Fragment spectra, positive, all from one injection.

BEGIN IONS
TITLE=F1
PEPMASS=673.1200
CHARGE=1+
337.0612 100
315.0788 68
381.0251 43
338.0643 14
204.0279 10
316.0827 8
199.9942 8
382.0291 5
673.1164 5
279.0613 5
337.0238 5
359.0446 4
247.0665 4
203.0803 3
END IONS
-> Possibly a dimer of the ion at 337.0612. Formula: undetermined. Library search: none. Retention time: 0.3 min.

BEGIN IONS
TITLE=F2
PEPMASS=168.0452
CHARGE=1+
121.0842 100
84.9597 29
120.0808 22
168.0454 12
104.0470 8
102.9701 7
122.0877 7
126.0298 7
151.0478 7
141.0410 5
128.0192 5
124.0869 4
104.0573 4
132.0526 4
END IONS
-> Ion formula probably C6H11NNaOS+. The call may need more than this one scan. Some main peaks are unassigned, so the spectrum may be mixed. Retention time: 0.4 min.

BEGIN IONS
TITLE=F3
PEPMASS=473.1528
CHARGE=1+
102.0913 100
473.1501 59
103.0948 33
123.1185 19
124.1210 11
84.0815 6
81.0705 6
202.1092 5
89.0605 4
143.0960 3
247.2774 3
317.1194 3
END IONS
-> Fragments with one fitting formula: 84.0815 C5H10N+, 81.0705 C6H9+. Formula: undetermined. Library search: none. Retention time: 3.6 min.

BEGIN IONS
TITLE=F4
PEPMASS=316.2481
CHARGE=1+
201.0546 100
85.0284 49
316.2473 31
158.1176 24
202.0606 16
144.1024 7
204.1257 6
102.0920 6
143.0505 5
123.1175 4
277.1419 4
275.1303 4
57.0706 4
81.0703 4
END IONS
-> The ion is C17H34NO4+. Some main peaks are unassigned, so the spectrum may be mixed. Retention time: 3.9 min.

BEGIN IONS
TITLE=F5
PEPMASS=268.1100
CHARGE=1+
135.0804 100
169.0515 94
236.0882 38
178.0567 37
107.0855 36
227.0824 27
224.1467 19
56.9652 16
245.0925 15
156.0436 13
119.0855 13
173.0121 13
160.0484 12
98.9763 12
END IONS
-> Likely calcium adduct ion: CaC11H20N2O3+. Estimated probability 0.53. Retention time: 4.8 min.

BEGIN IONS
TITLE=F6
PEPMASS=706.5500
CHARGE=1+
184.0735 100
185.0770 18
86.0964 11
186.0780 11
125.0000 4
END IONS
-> Fragments with one fitting formula: 86.0964 C5H12N+. Candidate ion formulas, none certain: C37H77N3O7P+ (score 0.27, explains 91%). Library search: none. Retention time: 4.9 min.

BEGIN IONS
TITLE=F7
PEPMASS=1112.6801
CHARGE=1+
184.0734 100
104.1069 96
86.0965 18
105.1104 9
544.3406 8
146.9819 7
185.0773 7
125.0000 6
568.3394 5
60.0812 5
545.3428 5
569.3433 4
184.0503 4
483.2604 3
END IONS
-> Fragments with one fitting formula: 104.1069 C5H14NO+, 86.0965 C5H12N+, 60.0812 C3H10N+. Possible markers: 104.1069 (choline). Formula: undetermined. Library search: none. Retention time: 5.0 min.

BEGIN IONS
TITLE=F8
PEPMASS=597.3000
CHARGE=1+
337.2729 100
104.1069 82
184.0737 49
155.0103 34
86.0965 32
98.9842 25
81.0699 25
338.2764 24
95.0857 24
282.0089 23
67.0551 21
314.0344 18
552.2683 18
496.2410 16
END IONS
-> Fragments with one fitting formula: 104.1069 C5H14NO+, 95.0857 C7H11+, 86.0965 C5H12N+, 81.0699 C6H9+, 67.0551 C5H7+. Possible markers: 104.1069 (choline). Formula: undetermined. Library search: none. Retention time: 5.1 min.

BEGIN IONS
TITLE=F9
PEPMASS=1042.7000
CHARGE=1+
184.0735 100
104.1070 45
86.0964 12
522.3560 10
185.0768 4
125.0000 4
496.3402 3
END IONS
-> Fragments with one fitting formula: 104.1070 C5H14NO+, 86.0964 C5H12N+. Possible markers: 104.1070 (choline). Formula: undetermined. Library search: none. Retention time: 5.1 min.

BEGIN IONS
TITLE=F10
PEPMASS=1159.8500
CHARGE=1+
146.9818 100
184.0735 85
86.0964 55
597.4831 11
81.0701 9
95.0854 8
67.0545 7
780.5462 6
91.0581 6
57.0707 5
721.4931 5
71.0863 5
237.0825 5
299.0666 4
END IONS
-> Fragments with one fitting formula: 95.0854 C7H11+, 86.0964 C5H12N+, 81.0701 C6H9+, 67.0545 C5H7+, 57.0707 C4H9+. Formula: undetermined. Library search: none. Retention time: 5.7 min.

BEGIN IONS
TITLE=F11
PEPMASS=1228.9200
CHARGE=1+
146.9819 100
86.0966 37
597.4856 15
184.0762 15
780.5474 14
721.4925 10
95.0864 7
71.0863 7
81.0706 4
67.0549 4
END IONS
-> Fragments with one fitting formula: 95.0864 C7H11+, 86.0966 C5H12N+, 71.0863 C5H11+. Formula: undetermined. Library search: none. Retention time: 5.7 min.

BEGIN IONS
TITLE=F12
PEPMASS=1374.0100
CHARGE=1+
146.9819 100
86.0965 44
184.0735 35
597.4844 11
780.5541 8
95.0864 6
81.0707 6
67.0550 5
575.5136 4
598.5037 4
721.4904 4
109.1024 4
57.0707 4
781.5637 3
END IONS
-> Fragments with one fitting formula: 95.0864 C7H11+, 86.0965 C5H12N+, 81.0707 C6H9+, 67.0550 C5H7+. Formula: undetermined. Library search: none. Retention time: 5.8 min.

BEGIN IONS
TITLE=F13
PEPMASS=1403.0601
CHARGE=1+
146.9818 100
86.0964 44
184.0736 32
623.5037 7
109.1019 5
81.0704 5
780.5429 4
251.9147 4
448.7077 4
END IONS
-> Fragments with one fitting formula: 109.1019 C8H13+, 86.0964 C5H12N+. Formula: undetermined. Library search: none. Retention time: 6.0 min.

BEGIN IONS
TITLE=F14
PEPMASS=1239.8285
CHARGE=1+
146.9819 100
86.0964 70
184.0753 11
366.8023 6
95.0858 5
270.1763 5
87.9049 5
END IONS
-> Fragments with one fitting formula: 95.0858 C7H11+, 86.0964 C5H12N+. Formula: undetermined. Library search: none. Retention time: 6.4 min.

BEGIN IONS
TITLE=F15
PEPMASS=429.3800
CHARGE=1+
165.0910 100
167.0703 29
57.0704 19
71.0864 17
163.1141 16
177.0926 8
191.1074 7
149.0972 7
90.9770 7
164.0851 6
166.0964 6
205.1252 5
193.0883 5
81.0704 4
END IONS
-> Fragments with one fitting formula: 71.0864 C5H11+, 57.0704 C4H9+. Candidate ion formulas, none certain: C23H49N4O3+ (score 0.22, explains 56%). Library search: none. Retention time: 6.5 min.

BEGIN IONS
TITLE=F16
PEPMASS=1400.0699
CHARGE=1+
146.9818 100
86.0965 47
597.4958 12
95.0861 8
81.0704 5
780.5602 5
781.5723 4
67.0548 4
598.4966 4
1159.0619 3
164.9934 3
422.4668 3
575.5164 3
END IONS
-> Fragments with one fitting formula: 95.0861 C7H11+, 86.0965 C5H12N+, 81.0704 C6H9+. Possible markers: 86.0965 (leucine or isoleucine immonium). Formula: undetermined. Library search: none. Retention time: 7.5 min.

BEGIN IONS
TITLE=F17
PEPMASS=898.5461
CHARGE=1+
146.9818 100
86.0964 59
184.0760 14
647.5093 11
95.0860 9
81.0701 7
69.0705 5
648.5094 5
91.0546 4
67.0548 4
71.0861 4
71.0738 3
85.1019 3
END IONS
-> Fragments with one fitting formula: 95.0860 C7H11+, 86.0964 C5H12N+, 81.0701 C6H9+, 69.0705 C5H9+. Formula: undetermined. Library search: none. Retention time: 7.5 min.

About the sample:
Sample origin: Homo sapiens
MS platform: Q Exactive
Preparation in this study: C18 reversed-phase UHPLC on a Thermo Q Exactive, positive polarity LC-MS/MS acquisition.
Material: blood plasma
Method: C18 RP-UHPLC, positive mode, Q Exactive
Study: ONR HumanStudy
MassIVE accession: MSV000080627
